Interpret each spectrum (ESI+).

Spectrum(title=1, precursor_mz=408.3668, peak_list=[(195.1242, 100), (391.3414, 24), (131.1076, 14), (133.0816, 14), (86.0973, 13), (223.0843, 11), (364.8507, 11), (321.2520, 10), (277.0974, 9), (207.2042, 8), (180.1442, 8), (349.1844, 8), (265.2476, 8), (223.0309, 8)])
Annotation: Tentative composition C22H50NO5+. A better scan would help confirm this. Eluted at 7.6 min.

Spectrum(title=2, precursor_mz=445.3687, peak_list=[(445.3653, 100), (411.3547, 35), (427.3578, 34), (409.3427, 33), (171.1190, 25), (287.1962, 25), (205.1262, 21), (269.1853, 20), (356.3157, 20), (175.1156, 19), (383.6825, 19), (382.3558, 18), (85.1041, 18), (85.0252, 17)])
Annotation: Tentative composition C29H49O3+. Much of the strong signal is not assigned to this ion. Eluted at 8.1 min.

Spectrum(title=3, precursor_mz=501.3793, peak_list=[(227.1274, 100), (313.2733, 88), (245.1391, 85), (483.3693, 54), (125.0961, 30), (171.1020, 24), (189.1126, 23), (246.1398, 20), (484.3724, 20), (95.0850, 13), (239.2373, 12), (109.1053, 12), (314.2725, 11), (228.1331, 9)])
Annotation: Tentative composition C28H53O7+. Eluted at 8.1 min.
Peaks:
- 483.3693 = C28H51O6+ (loss of H2O)
- 313.2733 = C19H37O3+ (loss of C9H16O4)
- 245.1391 = C12H21O5+
- 239.2373 = C16H31O+
- 227.1274 = C12H19O4+
- 189.1126 = C9H17O4+
- 171.1020 = C9H15O3+
- 125.0961 = C8H13O+
- 95.0850 = C7H11+

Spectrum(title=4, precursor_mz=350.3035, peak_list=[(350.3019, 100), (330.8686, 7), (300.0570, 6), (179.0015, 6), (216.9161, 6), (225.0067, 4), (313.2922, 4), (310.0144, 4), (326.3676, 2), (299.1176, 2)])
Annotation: The ion is C20H41NNaO2+. Another ion of the same compound would help confirm this. Eluted at 7.7 min.

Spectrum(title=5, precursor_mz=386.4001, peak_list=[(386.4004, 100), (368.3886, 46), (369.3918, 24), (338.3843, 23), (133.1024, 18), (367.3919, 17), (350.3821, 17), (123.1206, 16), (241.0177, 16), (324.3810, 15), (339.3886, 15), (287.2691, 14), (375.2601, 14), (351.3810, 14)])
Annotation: Tentative composition C24H52NO2+. Eluted at 7.7 min.

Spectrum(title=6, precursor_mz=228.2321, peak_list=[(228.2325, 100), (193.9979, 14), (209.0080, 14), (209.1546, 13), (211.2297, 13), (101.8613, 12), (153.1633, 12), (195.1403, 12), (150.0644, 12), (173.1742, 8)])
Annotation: Tentative composition C14H30NO+. Eluted at 7.6 min.

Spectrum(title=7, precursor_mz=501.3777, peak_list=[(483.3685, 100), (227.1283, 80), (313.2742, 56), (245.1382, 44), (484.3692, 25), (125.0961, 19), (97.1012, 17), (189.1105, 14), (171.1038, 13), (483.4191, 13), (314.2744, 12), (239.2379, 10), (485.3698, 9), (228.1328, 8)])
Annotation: Tentative composition C28H53O7+. Eluted at 8.1 min.
Peaks:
- 483.3685 = C28H51O6+ (loss of H2O)
- 313.2742 = C19H37O3+ (loss of C9H16O4)
- 245.1382 = C12H21O5+
- 239.2379 = C16H31O+
- 227.1283 = C12H19O4+
- 189.1105 = C9H17O4+
- 125.0961 = C8H13O+
- 97.1012 = C7H13+

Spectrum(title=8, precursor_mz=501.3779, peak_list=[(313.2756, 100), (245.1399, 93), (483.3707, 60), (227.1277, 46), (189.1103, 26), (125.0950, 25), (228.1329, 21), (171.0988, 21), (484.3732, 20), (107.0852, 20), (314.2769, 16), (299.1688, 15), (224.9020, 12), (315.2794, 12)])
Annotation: Tentative composition C28H53O7+. Eluted at 8.0 min.
Peaks:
- 483.3707 = C28H51O6+ (loss of H2O)
- 313.2756 = C19H37O3+ (loss of C9H16O4)
- 245.1399 = C12H21O5+
- 227.1277 = C12H19O4+
- 125.0950 = C8H13O+
- 107.0852 = C8H11+

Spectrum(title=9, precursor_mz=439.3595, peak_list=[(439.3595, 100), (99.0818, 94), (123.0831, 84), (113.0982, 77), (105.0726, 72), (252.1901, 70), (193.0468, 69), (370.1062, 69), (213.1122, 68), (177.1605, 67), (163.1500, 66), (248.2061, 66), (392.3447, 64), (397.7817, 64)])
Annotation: Tentative composition C30H47O2+. A better scan would help confirm this. Much of the strong signal is not assigned to this ion. Eluted at 8.2 min.

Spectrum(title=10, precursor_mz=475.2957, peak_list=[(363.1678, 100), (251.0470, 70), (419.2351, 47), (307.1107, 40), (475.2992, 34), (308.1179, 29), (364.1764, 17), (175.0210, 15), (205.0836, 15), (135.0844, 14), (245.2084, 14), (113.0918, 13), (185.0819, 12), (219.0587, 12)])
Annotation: The ion is C28H44O4P+. A better scan would help confirm this. Much of the strong signal is not assigned to this ion. Eluted at 7.7 min.

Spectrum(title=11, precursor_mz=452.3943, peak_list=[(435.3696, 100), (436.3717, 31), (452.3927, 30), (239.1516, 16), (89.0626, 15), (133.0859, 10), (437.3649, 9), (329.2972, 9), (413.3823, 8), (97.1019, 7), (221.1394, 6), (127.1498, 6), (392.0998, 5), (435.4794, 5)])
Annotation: C24H54NO6+; most likely C24H50O6 as [M+NH4]+. No structure assigned. Likely class: Organooxygen compounds. A better scan would help confirm this. Eluted at 7.6 min.
Structure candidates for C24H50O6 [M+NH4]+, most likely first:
- CCCCCCCCCCCCCCOCCOCCOCCOCCOCCO (47%)
- other (53%)
Peaks:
- 452.3927 = C24H54NO6+ (precursor)
- 435.3696 = C24H51O6+ (loss of NH3)
- 97.1019 = C7H13+

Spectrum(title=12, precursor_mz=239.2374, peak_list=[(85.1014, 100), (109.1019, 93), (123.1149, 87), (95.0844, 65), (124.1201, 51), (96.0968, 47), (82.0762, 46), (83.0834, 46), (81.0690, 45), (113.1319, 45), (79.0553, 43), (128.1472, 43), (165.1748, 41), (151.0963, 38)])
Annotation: C16H31O+; most likely C16H30O as [M+H]+. No structure assigned. Eluted at 7.9 min.

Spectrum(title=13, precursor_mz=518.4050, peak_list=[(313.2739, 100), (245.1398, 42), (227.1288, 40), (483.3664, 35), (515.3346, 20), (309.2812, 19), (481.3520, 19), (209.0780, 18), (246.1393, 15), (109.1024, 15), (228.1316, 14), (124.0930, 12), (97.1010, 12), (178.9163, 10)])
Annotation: Tentative composition C28H56NO7+. Eluted at 8.0 min.
Peaks:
- 483.3664 = C28H51O6+ (loss of H2O + NH3)
- 313.2739 = C19H37O3+
- 245.1398 = C12H21O5+
- 227.1288 = C12H19O4+
- 97.1010 = C7H13+

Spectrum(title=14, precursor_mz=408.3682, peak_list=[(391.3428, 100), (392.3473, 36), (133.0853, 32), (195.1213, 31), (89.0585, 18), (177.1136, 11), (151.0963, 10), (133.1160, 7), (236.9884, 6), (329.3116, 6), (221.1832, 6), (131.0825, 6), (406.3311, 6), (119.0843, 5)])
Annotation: [M+NH4]+ of C22H46O5; a weak lead is 2-[2-[2-(2-tetradecoxyethoxy)ethoxy]ethoxy]ethanol, CCCCCCCCCCCCCCOCCOCCOCCOCCO or something close to it. Likely class: Organooxygen compounds. Eluted at 7.7 min.
Structure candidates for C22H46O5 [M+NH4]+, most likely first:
- 2-[2-[2-(2-tetradecoxyethoxy)ethoxy]ethoxy]ethanol, CCCCCCCCCCCCCCOCCOCCOCCOCCO (57%)
- other (43%)
Peaks:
- 391.3428 = C22H47O5+ (loss of NH3)
- 195.1213 = C8H19O5+
- 151.0963 = C6H15O4+
- 119.0843 = C9H11+

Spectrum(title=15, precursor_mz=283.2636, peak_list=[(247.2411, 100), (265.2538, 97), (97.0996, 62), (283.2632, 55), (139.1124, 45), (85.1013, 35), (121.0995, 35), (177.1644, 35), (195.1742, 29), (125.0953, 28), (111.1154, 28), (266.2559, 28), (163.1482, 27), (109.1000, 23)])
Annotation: Likely the lipid FA 18:1 (C18H34O2, [M+H]+). Eluted at 8.0 min.

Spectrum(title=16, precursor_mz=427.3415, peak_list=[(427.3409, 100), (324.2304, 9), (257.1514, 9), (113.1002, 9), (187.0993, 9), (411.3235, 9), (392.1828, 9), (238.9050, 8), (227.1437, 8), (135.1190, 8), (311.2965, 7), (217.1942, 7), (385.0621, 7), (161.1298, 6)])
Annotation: Tentative composition C25H47O5+. A better scan would help confirm this. Eluted at 8.0 min.

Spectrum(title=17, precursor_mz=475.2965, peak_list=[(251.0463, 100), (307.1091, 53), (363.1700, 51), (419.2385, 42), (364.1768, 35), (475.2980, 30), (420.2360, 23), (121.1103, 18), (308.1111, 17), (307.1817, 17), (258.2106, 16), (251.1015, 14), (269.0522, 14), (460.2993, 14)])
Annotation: Tentative composition C28H44O4P+. Likely class: Organic phosphoric acids and derivatives. Eluted at 7.6 min.
Structure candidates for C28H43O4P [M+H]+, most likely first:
- CC(C)(C)CC(C)(C)c1ccc(OP(=O)(O)Oc2ccc(C(C)(C)CC(C)(C)C)cc2)cc1 (18%)
- bis(2,4-ditert-butylphenyl) hydrogen phosphate, CC(C)(C)c1ccc(OP(=O)(O)Oc2ccc(C(C)(C)C)cc2C(C)(C)C)c(C(C)(C)C)c1 (7%)
- bis(4-octylphenyl) hydrogen phosphate, CCCCCCCCc1ccc(OP(=O)(O)Oc2ccc(CCCCCCCC)cc2)cc1 (4%)
- other (71%)
Peaks:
- 475.2980 = C28H44O4P+ (precursor)
- 364.1768 = C20H29O4P+•
- 363.1700 = C20H28O4P+ (loss of C8H16)
- 307.1091 = C16H20O4P+ (loss of C12H24)
- 251.0463 = C12H12O4P+

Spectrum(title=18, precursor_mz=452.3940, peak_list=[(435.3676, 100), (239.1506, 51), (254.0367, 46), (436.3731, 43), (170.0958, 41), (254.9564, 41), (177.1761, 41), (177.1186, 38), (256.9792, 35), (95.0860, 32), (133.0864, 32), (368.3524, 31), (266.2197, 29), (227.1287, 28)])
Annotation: The ion is C24H54NO6+. A better scan would help confirm this. Much of the strong signal is not assigned to this ion. Eluted at 7.7 min.

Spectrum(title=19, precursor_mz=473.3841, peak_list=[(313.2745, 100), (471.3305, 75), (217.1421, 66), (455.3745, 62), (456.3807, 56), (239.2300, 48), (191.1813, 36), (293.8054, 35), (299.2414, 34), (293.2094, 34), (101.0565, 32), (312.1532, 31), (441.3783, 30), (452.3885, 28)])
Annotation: Tentative composition C27H53O6+. Much of the strong signal is not assigned to this ion. Eluted at 8.1 min.

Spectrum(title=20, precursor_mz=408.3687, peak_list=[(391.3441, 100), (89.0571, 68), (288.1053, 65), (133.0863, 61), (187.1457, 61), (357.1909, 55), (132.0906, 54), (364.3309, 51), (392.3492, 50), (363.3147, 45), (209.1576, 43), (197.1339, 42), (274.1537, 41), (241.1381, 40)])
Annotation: Tentative composition C22H50NO5+. A better scan would help confirm this. Much of the strong signal is not assigned to this ion. Eluted at 7.7 min.

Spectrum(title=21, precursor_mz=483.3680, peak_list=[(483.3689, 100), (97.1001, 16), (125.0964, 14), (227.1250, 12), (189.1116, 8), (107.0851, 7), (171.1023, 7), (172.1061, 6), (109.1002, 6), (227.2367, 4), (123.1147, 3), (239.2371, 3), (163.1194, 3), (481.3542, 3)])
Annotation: Tentative composition C28H51O6+. May be an in-source fragment. Eluted at 8.1 min.

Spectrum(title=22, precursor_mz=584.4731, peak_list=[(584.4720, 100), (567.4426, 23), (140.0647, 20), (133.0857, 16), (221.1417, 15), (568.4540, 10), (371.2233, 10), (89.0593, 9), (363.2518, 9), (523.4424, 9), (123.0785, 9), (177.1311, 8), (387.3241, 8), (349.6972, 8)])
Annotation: Tentative composition C30H66NO9+. Eluted at 7.6 min.

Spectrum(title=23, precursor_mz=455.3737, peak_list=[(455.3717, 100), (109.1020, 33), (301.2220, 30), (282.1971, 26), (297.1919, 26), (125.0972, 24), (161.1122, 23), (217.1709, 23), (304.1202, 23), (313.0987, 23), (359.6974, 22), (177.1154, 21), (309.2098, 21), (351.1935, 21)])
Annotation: Tentative composition C27H51O5+. Another ion of the same compound would help confirm this. Much of the strong signal is not assigned to this ion. Eluted at 8.1 min.

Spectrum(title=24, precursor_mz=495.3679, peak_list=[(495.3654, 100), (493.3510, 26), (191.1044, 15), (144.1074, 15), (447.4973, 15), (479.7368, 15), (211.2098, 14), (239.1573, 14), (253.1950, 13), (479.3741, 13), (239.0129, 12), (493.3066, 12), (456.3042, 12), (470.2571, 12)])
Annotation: Tentative composition C29H51O6+. Eluted at 8.2 min.

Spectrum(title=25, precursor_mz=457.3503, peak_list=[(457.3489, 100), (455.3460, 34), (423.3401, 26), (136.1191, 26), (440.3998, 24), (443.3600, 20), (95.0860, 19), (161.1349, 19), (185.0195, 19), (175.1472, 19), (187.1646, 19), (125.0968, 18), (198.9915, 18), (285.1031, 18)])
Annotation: The ion is C24H50NaO6+. Another ion of the same compound would help confirm this. Much of the strong signal is not assigned to this ion. Eluted at 7.6 min.

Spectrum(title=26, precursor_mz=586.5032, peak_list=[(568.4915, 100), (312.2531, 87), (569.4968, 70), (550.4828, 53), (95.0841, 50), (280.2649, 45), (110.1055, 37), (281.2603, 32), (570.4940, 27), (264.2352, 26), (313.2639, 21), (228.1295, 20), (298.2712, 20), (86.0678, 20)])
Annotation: Tentatively the lipid Cer 34:1;O5 (C34H67NO6, [M+H]+). Eluted at 8.1 min.

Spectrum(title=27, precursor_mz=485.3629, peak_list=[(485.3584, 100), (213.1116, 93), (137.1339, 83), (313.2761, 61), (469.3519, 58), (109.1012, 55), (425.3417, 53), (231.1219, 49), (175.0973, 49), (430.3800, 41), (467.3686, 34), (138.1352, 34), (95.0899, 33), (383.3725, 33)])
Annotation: Tentative composition C31H49O4+. Eluted at 7.9 min.

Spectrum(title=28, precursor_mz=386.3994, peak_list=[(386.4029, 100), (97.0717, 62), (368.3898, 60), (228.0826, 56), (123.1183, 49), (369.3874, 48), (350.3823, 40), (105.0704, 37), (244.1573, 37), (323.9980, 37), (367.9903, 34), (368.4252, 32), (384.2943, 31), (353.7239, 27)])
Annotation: Neutral losses: H2O to 368.3898. Small ions: 105.0704 C8H9+. Formula: undetermined. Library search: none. Eluted at 7.9 min.

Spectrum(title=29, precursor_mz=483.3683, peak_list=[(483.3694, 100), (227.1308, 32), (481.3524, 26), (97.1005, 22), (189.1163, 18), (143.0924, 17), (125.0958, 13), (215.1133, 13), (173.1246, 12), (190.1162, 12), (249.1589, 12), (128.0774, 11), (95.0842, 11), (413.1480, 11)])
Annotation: Tentative composition C28H51O6+. May be an in-source fragment. Eluted at 8.1 min.

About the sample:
Organism listed for the study: Homo sapiens
Acquired on: maXis
Preparation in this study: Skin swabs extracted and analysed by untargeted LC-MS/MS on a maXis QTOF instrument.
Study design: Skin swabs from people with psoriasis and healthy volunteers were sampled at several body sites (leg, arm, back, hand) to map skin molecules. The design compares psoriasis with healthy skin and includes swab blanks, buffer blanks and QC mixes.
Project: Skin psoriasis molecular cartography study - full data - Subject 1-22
